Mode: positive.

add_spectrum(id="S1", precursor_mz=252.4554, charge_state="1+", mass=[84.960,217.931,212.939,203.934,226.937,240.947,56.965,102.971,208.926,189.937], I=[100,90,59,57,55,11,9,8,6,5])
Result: Reads as inorganic or metal-containing ion. Estimated probability 0.80. Elutes at 5.2 min.

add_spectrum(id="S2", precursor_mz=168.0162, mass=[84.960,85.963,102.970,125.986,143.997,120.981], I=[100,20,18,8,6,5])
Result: Reads as inorganic or metal-containing ion. Estimated probability 0.80. Elutes at 5.2 min.

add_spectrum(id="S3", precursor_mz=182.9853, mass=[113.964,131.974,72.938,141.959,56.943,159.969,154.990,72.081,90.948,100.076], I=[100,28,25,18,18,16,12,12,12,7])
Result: Reads as inorganic or metal-containing ion. Estimated probability 0.80. Elutes at 5.2 min.

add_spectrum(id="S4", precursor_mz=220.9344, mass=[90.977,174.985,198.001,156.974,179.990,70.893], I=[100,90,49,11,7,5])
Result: Reads as inorganic or metal-containing ion. Estimated probability 0.80. Elutes at 5.2 min.

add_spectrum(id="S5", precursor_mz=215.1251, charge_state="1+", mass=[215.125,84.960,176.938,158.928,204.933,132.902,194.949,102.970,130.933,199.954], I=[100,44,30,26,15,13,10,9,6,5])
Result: Reads as inorganic or metal-containing ion. Estimated probability 0.80. Elutes at 5.2 min.

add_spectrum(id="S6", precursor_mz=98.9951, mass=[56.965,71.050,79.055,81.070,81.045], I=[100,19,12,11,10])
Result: Reads as inorganic or metal-containing ion. This scan alone may not settle the call. Estimated probability 0.78. Elutes at 5.2 min.

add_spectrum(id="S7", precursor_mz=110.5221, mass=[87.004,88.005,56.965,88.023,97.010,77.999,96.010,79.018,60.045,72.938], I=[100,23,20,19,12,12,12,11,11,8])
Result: Not annotated. Elutes at 5.2 min.

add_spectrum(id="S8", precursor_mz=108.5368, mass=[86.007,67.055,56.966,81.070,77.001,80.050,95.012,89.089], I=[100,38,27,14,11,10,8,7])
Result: No confident match or formula. Elutes at 5.2 min.

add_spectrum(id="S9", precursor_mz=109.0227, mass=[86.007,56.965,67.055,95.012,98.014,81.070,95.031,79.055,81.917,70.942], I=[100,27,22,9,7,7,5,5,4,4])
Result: No annotation. Elutes at 5.2 min.

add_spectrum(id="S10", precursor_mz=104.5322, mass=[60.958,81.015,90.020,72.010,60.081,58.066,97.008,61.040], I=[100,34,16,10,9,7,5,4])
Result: No confident match or formula. Elutes at 5.2 min.

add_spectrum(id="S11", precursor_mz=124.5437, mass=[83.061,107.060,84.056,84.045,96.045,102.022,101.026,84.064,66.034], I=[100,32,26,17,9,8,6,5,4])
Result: Unassigned. Elutes at 5.2 min.

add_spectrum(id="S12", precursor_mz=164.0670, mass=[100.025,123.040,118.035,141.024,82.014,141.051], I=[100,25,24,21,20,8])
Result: Probably not a sample metabolite as such: magnesium adduct ion, MgC6H10N3O+. Estimated probability 0.56. Elutes at 5.2 min.

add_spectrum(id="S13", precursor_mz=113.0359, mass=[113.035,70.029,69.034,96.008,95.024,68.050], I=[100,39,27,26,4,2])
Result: Tentatively Uracil, O=c1cc[nH]c(=O)[nH]1 (C4H4N2O2, [M+H]+). Estimated probability 0.52. Elutes at 5.3 min.
Candidates for C4H4N2O2 [M+H]+, with the chance of each: 52% Uracil, O=c1cc[nH]c(=O)[nH]1; 48% other
Peak formulas, by exact mass: m/z 113.035 C4H5N2O2+ (precursor); m/z 96.008 C4H2NO2+ (NH3 lost); m/z 95.024 C4H3N2O+ (H2O lost); m/z 70.029 C3H4NO+ (HNCO lost)

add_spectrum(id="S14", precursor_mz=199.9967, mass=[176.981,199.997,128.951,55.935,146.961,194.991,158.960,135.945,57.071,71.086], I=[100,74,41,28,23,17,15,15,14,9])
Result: Reads as inorganic or metal-containing ion. Estimated probability 0.80. Elutes at 5.3 min.

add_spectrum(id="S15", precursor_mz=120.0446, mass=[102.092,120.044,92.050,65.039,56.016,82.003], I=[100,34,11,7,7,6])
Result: Losses from the precursor: CO to 92.050. Low-mass fragments fit 92.050 C6H6N+, 65.039 C5H5+. Elutes at 5.3 min.

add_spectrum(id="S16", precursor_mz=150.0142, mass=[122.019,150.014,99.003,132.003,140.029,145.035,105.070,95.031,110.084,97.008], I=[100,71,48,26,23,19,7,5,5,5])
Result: Losses from the precursor: H2O to 132.003, CO to 122.019. Elutes at 5.3 min.

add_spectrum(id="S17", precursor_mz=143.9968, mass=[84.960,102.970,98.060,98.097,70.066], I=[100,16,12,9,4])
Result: Reads as inorganic or metal-containing ion. This scan alone may not settle the call. Estimated probability 0.72. Elutes at 5.3 min.

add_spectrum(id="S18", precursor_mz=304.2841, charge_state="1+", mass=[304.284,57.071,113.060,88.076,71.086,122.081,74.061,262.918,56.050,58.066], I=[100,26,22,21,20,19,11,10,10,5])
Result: C17H38NO3+; most likely C17H37NO3 as [M+H]+. No structure assigned. Likely class: Organonitrogen compounds. Estimated probability 0.81. Elutes at 5.3 min.
Candidates for C17H37NO3 [M+H]+, with the chance of each: 49% N,N-bis(2-hydroxyethyl)tridecan-1-amine oxide, CCCCCCCCCCCCC[N+]([O-])(CCO)CCO; 51% other
Peak formulas, by exact mass: m/z 304.284 C17H38NO3+ (precursor); m/z 122.081 C4H12NO3+; m/z 113.060 C6H9O2+; m/z 88.076 C4H10NO+; m/z 74.061 C3H8NO+; m/z 71.086 C5H11+; m/z 58.066 C3H8N+; m/z 57.071 C4H9+; m/z 56.050 C3H6N+

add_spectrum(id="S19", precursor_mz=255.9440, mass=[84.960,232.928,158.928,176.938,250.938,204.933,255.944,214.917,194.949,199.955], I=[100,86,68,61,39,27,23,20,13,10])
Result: Reads as inorganic or metal-containing ion. Estimated probability 0.80. Elutes at 5.3 min.

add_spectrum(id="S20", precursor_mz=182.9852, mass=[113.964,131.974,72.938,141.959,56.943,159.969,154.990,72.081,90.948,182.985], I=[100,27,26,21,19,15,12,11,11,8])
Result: Reads as inorganic or metal-containing ion. Estimated probability 0.80. Elutes at 5.3 min.

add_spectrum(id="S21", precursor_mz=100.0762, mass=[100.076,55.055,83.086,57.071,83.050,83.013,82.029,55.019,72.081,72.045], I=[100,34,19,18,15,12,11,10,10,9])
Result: C5H10NO+; most likely C5H9NO as [M+H]+. No structure assigned. Estimated probability 0.72. Elutes at 5.3 min.
Peak formulas, by exact mass: m/z 100.076 C5H10NO+ (precursor); m/z 83.050 C5H7O+ (NH3 lost); m/z 72.081 C4H10N+ (CO lost); m/z 72.045 C3H6NO+ (C2H4 lost); m/z 57.071 C4H9+ (HNCO lost); m/z 55.055 C4H7+ (CH3NO lost); m/z 55.019 C3H3O+ (C2H7N lost)

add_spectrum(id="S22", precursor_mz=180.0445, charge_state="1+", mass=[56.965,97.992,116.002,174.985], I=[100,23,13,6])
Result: Probably not a sample metabolite as such: calcium adduct ion, CaC6H10N3O+. Estimated probability 0.59. Elutes at 5.3 min.

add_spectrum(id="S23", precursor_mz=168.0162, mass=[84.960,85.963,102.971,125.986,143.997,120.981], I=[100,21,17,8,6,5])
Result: Reads as inorganic or metal-containing ion. Estimated probability 0.80. Elutes at 5.4 min.

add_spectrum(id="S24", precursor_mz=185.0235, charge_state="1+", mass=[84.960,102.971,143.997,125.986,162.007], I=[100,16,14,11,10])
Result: Probably not a sample metabolite as such: calcium adduct ion, CaC5H9N2O3+. Estimated probability 0.93. Elutes at 5.4 min.

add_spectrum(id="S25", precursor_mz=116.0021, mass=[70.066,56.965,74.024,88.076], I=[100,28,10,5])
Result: Unknown. Elutes at 5.4 min.

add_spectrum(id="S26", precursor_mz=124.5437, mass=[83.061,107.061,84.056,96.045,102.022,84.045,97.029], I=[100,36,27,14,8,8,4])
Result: Unassigned. Elutes at 5.4 min.

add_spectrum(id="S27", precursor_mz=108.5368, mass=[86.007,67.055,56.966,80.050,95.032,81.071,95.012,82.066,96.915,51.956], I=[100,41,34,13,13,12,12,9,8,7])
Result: Unassigned. Elutes at 5.4 min.

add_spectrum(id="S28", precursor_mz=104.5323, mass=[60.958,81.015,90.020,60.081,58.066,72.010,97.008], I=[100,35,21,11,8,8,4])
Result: Unassigned. Elutes at 5.4 min.

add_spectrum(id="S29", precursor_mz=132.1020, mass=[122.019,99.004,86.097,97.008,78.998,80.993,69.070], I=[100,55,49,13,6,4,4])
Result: The ion is C6H14NO2+. Much of the strong signal is not assigned to this ion. Elutes at 5.4 min.

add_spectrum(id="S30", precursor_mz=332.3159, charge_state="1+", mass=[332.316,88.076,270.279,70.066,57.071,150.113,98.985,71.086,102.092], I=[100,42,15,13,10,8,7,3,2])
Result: C19H42NO3+; most likely C19H41NO3 as [M+H]+. No structure assigned. Estimated probability 0.73. Elutes at 5.4 min.
Candidates, with the chance of each: 16% CCCCCCCCCCCCCN(CCO)CCOCCO as [M+H]+ (in silico); 5% tris(2-hydroxyethyl)-tridecylazanium, CCCCCCCCCCCCC[N+](CCO)(CCO)CCO as [M]+; 79% other
Peak formulas, by exact mass: m/z 332.316 C19H42NO3+ (precursor); m/z 270.279 C17H36NO+ (C2H6O2 lost); m/z 150.113 C6H16NO3+; m/z 102.092 C5H12NO+; m/z 88.076 C4H10NO+; m/z 71.086 C5H11+; m/z 70.066 C4H8N+; m/z 57.071 C4H9+

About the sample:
Acquired on: Q Exactive Plus
Study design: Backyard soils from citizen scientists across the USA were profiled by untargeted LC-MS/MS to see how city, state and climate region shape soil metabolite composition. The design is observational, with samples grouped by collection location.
This injection: material: backyard soil; extract: methanol/dichloromethane/ethyl acetate/acetonitrile 1:1:1:1; state: FL; setting: city: Palm Bay; method: C18 reverse phase, positive mode, Q Exactive Plus
Data set: Universtiy of Oklahoma USA soils 2019
